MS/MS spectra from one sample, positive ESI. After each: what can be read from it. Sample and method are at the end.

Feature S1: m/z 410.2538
> 89.0599: I = 6
> 95.0855: I = 3
> 101.0598: I = 11 C5H9O2+
> 117.0911: I = 73 C6H13O2+
> 129.0700: I = 100 C10H9+
> 133.1016: I = 3
> 135.1018: I = 4 C6H15O3+
> 157.1015: I = 20 C12H13+
> 175.0758: I = 3
> 185.0964: I = 30 C13H13O+
> 203.1069: I = 13 C13H15O2+
> 229.1225: I = 14
> 257.1173: I = 7
> 275.1282: I = 13
> 319.1908: I = 38 C19H27O4+
> 347.1843: I = 9
> 347.2220: I = 4
> 365.1973: I = 7 C20H29O6+
> 375.1762: I = 4
> 375.2202: I = 8
> 393.2270: I = 3
> 410.2566: I = 9 C22H36NO6+ (precursor)
Result: Likely formula C22H32O6 ([M+NH4]+, ion C22H36NO6+). Elutes at 8.8 min.

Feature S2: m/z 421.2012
> 105.0701: I = 2
> 128.0622: I = 2
> 129.0700: I = 4
> 131.0858: I = 4
> 143.0857: I = 9 C11H11+
> 145.1013: I = 5 C11H13+
> 155.0858: I = 3
> 157.0650: I = 3
> 157.1014: I = 2
> 159.0808: I = 5 C11H11O+
> 171.0806: I = 100 C12H11O+
> 173.0963: I = 3
> 181.1014: I = 2
> 185.0963: I = 3
> 209.0965: I = 6 C15H13O+
> 215.1070: I = 3
> 339.1747: I = 6 C25H23O+
> 341.2667: I = 15
> 349.1601: I = 6
> 357.1837: I = 2
> 367.1697: I = 12 C26H23O2+
> 385.1785: I = 4
Result: Ion formula probably C26H29O5+. Elutes at 9.0 min.

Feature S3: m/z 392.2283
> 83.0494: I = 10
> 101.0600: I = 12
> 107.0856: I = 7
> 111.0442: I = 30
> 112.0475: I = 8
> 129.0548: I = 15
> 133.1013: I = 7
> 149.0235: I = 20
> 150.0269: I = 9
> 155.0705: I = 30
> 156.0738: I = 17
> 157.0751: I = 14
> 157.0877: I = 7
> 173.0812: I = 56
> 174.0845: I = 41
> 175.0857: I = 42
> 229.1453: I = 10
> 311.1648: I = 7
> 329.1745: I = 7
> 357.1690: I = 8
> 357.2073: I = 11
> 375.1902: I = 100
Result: Ion formula probably C18H34NO8+. Elutes at 8.8 min.

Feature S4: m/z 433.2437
> 83.0494: I = 15 C5H7O+
> 89.0599: I = 77 C4H9O2+
> 97.0648: I = 9 C6H9O+
> 101.0599: I = 31 C5H9O2+
> 107.0857: I = 9 C8H11+
> 111.0442: I = 100 C6H7O2+
> 115.0755: I = 31 C6H11O2+
> 129.0548: I = 64 C6H9O3+
> 133.0861: I = 16 C6H13O3+
> 143.0704: I = 71 C7H11O3+
> 147.0654: I = 27 C6H11O4+
> 161.0812: I = 81 C7H13O4+
> 183.1021: I = 22 C10H15O3+
> 201.1121: I = 35 C10H17O4+
> 215.1280: I = 98 C11H19O4+
> 288.2544: I = 10
> 332.2803: I = 24
> 333.2832: I = 17
> 344.3152: I = 9
> 345.3200: I = 10
> 346.2945: I = 12
> 389.3458: I = 11
Result: Likely formula C21H36O9 ([M+H]+, ion C21H37O9+). Elutes at 9.0 min.

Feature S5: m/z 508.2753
> 83.0493: I = 5 C5H7O+
> 95.0857: I = 3
> 101.0598: I = 100 C5H9O2+
> 111.0442: I = 28 C6H7O2+
> 129.0547: I = 10 C6H9O3+
> 147.0653: I = 2
> 169.0862: I = 14 C9H13O3+
> 187.0967: I = 23 C9H15O4+
> 227.1278: I = 6 C12H19O4+
> 245.1386: I = 60 C12H21O5+
> 287.1492: I = 45 C14H23O6+
> 373.1859: I = 10 C18H29O8+
> 431.2282: I = 5 C21H35O9+
> 473.2387: I = 10 C23H37O10+
Result: Likely formula C23H38O11 ([M+NH4]+, ion C23H42NO11+). Elutes at 9.0 min.

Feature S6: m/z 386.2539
> 87.0442: I = 37 C4H7O2+
> 89.0598: I = 2
> 121.0649: I = 31 C8H9O+
> 133.0860: I = 4
> 163.0755: I = 10 C10H11O2+
> 177.1275: I = 50 C12H17O+ (*Cc1cc(C)c(O)c(C(C)(C)C)c1)
> 207.1018: I = 100 C12H15O3+
> 219.1383: I = 3
> 263.1644: I = 19
> 313.1649: I = 15 C16H25O6+ (*c1cc(CCC(=O)OCCOCCOCCO)cc(C)c1O)
Result: [M+NH4]+ of C20H32O6, probably Cc1cc(CCC(=O)OCCOCCOCCO)cc(C(C)(C)C)c1O. Likely class: Benzene and substituted derivatives. Elutes at 8.9 min.
Possible structures for C20H32O6 [M+NH4]+ (probability): Cc1cc(CCC(=O)OCCOCCOCCO)cc(C(C)(C)C)c1O 80%; none of these 20%

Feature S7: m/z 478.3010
> 83.0494: I = 6 C5H7O+
> 97.0649: I = 3
> 101.0597: I = 9 C5H9O2+
> 111.0442: I = 47 C6H7O2+
> 115.0755: I = 10 C6H11O2+
> 129.0547: I = 24 C6H9O3+
> 143.0705: I = 63 C7H11O3+
> 147.0651: I = 7 C6H11O4+
> 161.0811: I = 45 C7H13O4+
> 183.1018: I = 15 C10H15O3+
> 201.1123: I = 37 C10H17O4+
> 215.1282: I = 100 C11H19O4+
> 233.1387: I = 8 C11H21O5+
> 325.1654: I = 4
> 329.1600: I = 5
> 343.1755: I = 2
> 361.1861: I = 24 C17H29O8+
> 401.2167: I = 4 C20H33O8+
> 478.3015: I = 16 C23H44NO9+ (precursor)
Result: Likely formula C23H40O9 ([M+NH4]+, ion C23H44NO9+). Elutes at 8.9 min.

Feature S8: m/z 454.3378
> 89.0599: I = 16 C4H9O2+
> 101.0598: I = 6 C5H9O2+
> 117.0911: I = 45 C6H13O2+
> 129.0700: I = 100 C10H9+
> 133.0860: I = 3
> 135.1017: I = 8 C6H15O3+
> 157.1015: I = 11 C12H13+
> 183.0802: I = 2
> 185.0963: I = 41 C13H13O+
> 201.0912: I = 4
> 229.1227: I = 6 C15H17O2+
> 257.1175: I = 25
> 267.1018: I = 4
> 275.1280: I = 4
> 285.1129: I = 4
> 303.1236: I = 3
> 319.1908: I = 8
> 332.2798: I = 5 C18H38NO4+
> 344.3164: I = 3
> 346.2962: I = 3
> 347.1492: I = 8
> 347.1868: I = 5
Result: Ion formula probably C22H48NO8+. Elutes at 9.0 min.

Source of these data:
Source given for the study: environmental samples
Instrument: Q Exactive
Study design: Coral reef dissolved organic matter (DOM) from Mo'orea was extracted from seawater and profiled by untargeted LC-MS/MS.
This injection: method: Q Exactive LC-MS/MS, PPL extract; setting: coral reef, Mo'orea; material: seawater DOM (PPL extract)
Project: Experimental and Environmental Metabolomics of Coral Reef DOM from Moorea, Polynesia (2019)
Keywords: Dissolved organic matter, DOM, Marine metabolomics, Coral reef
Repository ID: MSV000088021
